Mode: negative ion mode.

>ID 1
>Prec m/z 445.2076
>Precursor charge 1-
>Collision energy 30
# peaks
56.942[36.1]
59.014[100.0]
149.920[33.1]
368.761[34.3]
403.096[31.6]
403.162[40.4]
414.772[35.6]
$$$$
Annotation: Best ion formula, uncertain: C21H33O10-. A better scan would help confirm this. Some main peaks are unassigned, so the spectrum may be mixed. The spectrum may be mixed. Retention 30.0 min.

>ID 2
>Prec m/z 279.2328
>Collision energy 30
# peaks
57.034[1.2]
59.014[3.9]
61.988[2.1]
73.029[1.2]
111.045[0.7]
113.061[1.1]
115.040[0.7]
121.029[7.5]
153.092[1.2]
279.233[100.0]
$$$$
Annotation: Composition C18H31O2-; not identified further. Retention 30.0 min.

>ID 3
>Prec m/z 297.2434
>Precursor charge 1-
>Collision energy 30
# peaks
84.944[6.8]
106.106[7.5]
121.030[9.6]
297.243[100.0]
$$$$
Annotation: Composition C18H33O3-; not identified further. A better scan would help confirm this. Retention 30.0 min.

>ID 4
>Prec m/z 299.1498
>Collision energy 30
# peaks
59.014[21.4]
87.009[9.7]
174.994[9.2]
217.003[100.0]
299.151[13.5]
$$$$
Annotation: Best ion formula, uncertain: C15H23O6-. Another ion of the same compound would help confirm this. Some main peaks are unassigned, so the spectrum may be mixed. The spectrum may be mixed. Retention 30.0 min.

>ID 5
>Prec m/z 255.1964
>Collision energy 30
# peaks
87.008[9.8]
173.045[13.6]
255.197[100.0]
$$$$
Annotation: Best ion formula, uncertain: C15H27O3-. The spectrum may be mixed. Retention 30.0 min.

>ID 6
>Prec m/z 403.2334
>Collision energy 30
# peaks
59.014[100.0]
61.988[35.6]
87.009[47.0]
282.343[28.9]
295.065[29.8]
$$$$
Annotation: Composition C20H35O8-; not identified further. A better scan would help confirm this. Confidence 0.96. The spectrum may be mixed. Retention 30.0 min.
Annotated peaks: 59.014 C2H3O2- | 87.009 C3H3O3-

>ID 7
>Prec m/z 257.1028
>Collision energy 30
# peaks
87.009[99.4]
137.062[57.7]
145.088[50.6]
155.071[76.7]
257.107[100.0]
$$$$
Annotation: Best ion formula, uncertain: C12H17O6-. Confidence 0.89. The spectrum may be mixed. Retention 30.0 min.
Annotated peaks: 87.009 C3H3O3- | 137.062 C8H9O2- | 155.071 C8H11O3-

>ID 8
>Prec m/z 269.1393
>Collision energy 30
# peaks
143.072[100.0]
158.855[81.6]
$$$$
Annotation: Best ion formula, uncertain: C14H21O5-. A better scan would help confirm this. Confidence 0.83. The spectrum may be mixed. Retention 30.0 min.
Annotated peaks: 143.072 C7H11O3-

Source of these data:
Species: Caenorhabditis elegans
Mass spectrometer: Thermo Orbitrap ID-X Tribrid
Study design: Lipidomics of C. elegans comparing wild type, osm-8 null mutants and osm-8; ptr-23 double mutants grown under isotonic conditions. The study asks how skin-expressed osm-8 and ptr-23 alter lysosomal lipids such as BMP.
Sample: material: whole worms (day 1 adults); genotype: wild type; medium: NGM plates with OP50, 51 mM NaCl; method: negative mode lipidomics, C18; time: day 1 adult
Study: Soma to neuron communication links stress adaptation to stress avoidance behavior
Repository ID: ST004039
